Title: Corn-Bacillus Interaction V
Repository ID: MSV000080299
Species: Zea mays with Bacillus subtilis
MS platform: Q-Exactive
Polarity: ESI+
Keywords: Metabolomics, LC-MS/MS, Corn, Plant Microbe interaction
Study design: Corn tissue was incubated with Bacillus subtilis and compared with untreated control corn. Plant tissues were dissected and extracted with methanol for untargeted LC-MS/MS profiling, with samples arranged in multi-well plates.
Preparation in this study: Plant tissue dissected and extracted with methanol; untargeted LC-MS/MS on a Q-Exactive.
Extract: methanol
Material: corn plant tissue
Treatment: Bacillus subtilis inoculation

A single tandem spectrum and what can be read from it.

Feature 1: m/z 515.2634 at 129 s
(81.0342 6) (C5H5O+);
(85.0286 29) (C4H5O2+);
(86.0973 18) (C5H12N+);
(97.0294 14);
(99.0449 6) (C5H7O2+);
(109.0284 23) (C6H5O2+);
(116.0716 7) (C5H10NO2+);
(121.0297 19);
(127.0388 25) (C6H7O3+);
(145.0512 10) (C7H5N4+);
(145.0628 18) (C8H10NaO+);
(146.0619 17);
(147.0446 27) (C9H7O2+);
(150.0563 6);
(161.0611 7);
(162.0551 122) (C9H8NO2+);
(163.0585 22);
(166.0514 5);
(167.0702 23) (C9H11O3+);
(177.0570 16) (C13H7N+•);
(190.0501 36) (C10H8NO3+);
(191.0551 6);
(194.0452 23) (C9H8NO4+);
(208.0600 24) (C10H10NO4+);
(217.0878 11);
(315.0906 7);
(330.1150 16);
(383.1479 34) (C21H20N4NaO2+);
(401.1671 6);
(447.3528 5);
(473.2529 34) (C26H34N4NaO3+ (loss of C2H2O));
(474.2636 14) (C28H34N4O3+•);
(515.2629 999) (C28H36N4NaO4+ (precursor))
What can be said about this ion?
Likely formula C28H36N4O4 ([M+Na]+, ion C28H36N4NaO4+). This ion alone may not settle the call. (p = 0.77)
